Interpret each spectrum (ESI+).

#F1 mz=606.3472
# vs (>70%)
227.127 [C12H19O4+]
# s (30-70%)
125.096 [C8H13O+], 189.112 [C9H17O4+], 213.112 [C11H17O4+], 383.206 [C20H31O7+], 401.216 [C20H33O8+]
# m (10-30%)
175.096 [C8H15O4+], 397.221 [C21H33O7+], 415.232 [C21H35O8+], 553.300 [C29H45O10+ loss of 2 H2O + NH3]
Assignment: Ion formula probably C29H52NO12+. It comes off at 335 s.

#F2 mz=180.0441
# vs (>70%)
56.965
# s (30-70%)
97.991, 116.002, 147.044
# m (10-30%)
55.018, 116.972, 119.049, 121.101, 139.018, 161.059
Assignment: By mass alone: 55.018 C3H3O+. No formula scored well. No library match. It comes off at 335 s.

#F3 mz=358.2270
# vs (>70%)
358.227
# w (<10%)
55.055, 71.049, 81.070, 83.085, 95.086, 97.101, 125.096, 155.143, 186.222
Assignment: By mass alone: 155.143 C10H19O+, 125.096 C8H13O+, 97.101 C7H13+, 95.086 C7H11+, 83.085 C6H11+, 81.070 C6H9+, 71.049 C4H7O+, 55.055 C4H7+. No formula scored well. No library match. It comes off at 335 s.

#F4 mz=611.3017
# vs (>70%)
611.301 [precursor]
# m (10-30%)
211.094 [C9H16NaO4+], 423.197 [C20H32NaO8+], 437.214 [C21H34NaO8+]
# w (<10%)
97.101 [C7H13+], 125.096 [C8H13O+], 189.112 [C9H17O4+], 197.078 [C8H14NaO4+], 213.112 [C11H17O4+], 227.127 [C12H19O4+]
Assignment: Ion formula probably C29H48NaO12+. It comes off at 336 s.

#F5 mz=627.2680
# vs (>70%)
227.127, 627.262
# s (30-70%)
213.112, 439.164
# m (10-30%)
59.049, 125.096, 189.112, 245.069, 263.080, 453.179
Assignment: By mass alone: 125.096 C8H13O+, 59.049 C3H7O+. Ranked ion formulas (unconfirmed): C32H45NaO9P+, score 0.11. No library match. It comes off at 336 s.

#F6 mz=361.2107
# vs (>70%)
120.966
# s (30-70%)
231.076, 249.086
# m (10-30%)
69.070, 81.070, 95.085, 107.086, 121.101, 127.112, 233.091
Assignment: By mass alone: 127.112 C8H15O+, 121.101 C9H13+, 107.086 C8H11+, 95.085 C7H11+, 81.070 C6H9+, 69.070 C5H9+. No formula scored well. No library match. It comes off at 337 s.

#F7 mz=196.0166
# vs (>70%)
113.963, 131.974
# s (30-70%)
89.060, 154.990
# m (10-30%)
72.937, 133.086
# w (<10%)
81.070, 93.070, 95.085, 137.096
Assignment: Reads as iron adduct ion (FeC6H10N3O+). Estimated probability 0.60. It comes off at 338 s.

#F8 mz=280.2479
# vs (>70%)
89.060
# s (30-70%)
57.070 [C4H9+], 71.085 [C5H11+], 151.096 [C6H15O4+], 263.222 [C14H31O4+ loss of NH3]
# m (10-30%)
81.070 [C6H9+], 95.085 [C7H11+], 109.065 [C7H9O+], 109.101 [C8H13+], 133.086
Assignment: Tentatively 2-[2-(2-octoxyethoxy)ethoxy]ethanol, CCCCCCCCOCCOCCOCCO (C14H30O4, [M+NH4]+). Estimated probability 0.57. It comes off at 338 s.
Candidates for C14H30O4 [M+NH4]+, with the chance of each: 2-[2-(2-octoxyethoxy)ethoxy]ethanol, CCCCCCCCOCCOCCOCCO (0.57) | 2-[2-[2-(2-ethylhexoxy)ethoxy]ethoxy]ethanol, CCCCC(CC)COCCOCCOCCO (0.04) | something else (0.39)

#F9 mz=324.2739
# vs (>70%)
89.060 [C4H9O2+], 195.122 [C8H19O5+]
# s (30-70%)
71.085 [C5H11+], 133.086 [C6H13O3+], 307.247 [C16H35O5+ loss of NH3]
# m (10-30%)
57.070 [C4H9+], 177.112 [C8H17O4+]
# w (<10%)
107.070 [C4H11O3+], 130.086, 151.096 [C6H15O4+]
Assignment: Tentatively CCCCCCCCOCCOCCOCCOCCO (C16H34O5, [M+NH4]+). Likely class: Organooxygen compounds. Estimated probability 0.65. It comes off at 338 s.
Candidates for C16H34O5 [M+NH4]+, with the chance of each: CCCCCCCCOCCOCCOCCOCCO (0.65) | something else (0.35)

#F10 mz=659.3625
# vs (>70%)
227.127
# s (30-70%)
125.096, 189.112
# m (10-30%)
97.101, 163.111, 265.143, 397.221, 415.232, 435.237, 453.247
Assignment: Ranked ion formulas (unconfirmed): C33H55O13+, score 0.79. If right, neutral C33H54O13, [M+H]+. If C33H55O13+: main product ions: 453.247 C24H37O8+, 435.237 C24H35O7+, 415.232 C21H35O8+, 397.221 C21H33O7+, 265.143 C15H21O4+, 227.127 C12H19O4+, 189.112 C9H17O4+, 163.111 C11H15O+, 125.096 C8H13O+, 97.101 C7H13+. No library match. It comes off at 338 s.

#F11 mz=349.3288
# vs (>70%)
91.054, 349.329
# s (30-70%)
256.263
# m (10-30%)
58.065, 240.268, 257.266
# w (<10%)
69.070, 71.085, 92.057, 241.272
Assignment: Ion C23H42NO+, likely [M]+ of C23H42NO; structure open. Likely class: Benzene and substituted derivatives. The selected precursor is its M+1 isotope peak. Estimated probability 0.86. It comes off at 339 s.

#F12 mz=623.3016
# vs (>70%)
623.301 [precursor]
# m (10-30%)
209.078 [C9H14NaO4+], 211.094 [C9H16NaO4+], 227.127 [C12H19O4+], 435.196, 437.214 [C21H34NaO8+]
# w (<10%)
97.101 [C7H13+], 123.080 [C8H11O+], 125.096 [C8H13O+], 189.112 [C9H17O4+]
Assignment: Ion formula probably C30H48NaO12+. Estimated probability 0.58. It comes off at 339 s.

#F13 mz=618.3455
# vs (>70%)
227.127 [C12H19O4+]
# s (30-70%)
123.080 [C8H11O+], 125.096 [C8H13O+], 189.112 [C9H17O4+], 397.221 [C21H33O7+], 413.216 [C21H33O8+], 583.310 [C30H47O11+ loss of H2O + NH3]
# m (10-30%)
97.101 [C7H13+], 153.091 [C9H13O2+], 187.096 [C9H15O4+]
Assignment: Ion formula probably C30H52NO12+. Another ion of the same compound would help confirm this. Estimated probability 0.51. It comes off at 339 s.

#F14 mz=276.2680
# vs (>70%)
276.268 [precursor]
# s (30-70%)
91.054 [C7H7+]
# m (10-30%)
184.206 [C12H26N+ loss of C7H8]
# w (<10%)
58.065 [C3H8N+], 81.070 [C6H9+], 95.085 [C7H11+], 98.024, 107.085 [C8H11+], 121.101 [C9H13+], 135.117 [C10H15+]
Assignment: Tentatively Benzyl-dimethyl-decylammonium, CCCCCCCCCC[N+](C)(C)Cc1ccccc1 or a related isomer (C19H34N, [M]+). Likely class: Benzene and substituted derivatives. Estimated probability 0.53. It comes off at 340 s.
Candidates for C19H34N [M]+, with the chance of each: Benzyl-dimethyl-decylammonium, CCCCCCCCCC[N+](C)(C)Cc1ccccc1 (0.53) | something else (0.47)

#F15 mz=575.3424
# vs (>70%)
125.096 [C8H13O+], 189.112 [C9H17O4+], 227.127 [C12H19O4+]
# s (30-70%)
97.101 [C7H13+], 369.226 [C20H33O6+], 387.237 [C20H35O7+]
# m (10-30%)
107.085 [C8H11+], 245.138 [C12H21O5+], 415.232 [C21H35O8+], 539.321 [C29H47O9+ loss of 2 H2O]
Assignment: Ion formula probably C29H51O11+. It comes off at 340 s.

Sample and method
Source given for the study: built environment
MS platform: Q Exactive
Extract: 50% ethanol
Surface location: elevatorFloor
Material: cloth surface swab
Setting: research building
Method: C18 positive ESI Q Exactive Plus
Project: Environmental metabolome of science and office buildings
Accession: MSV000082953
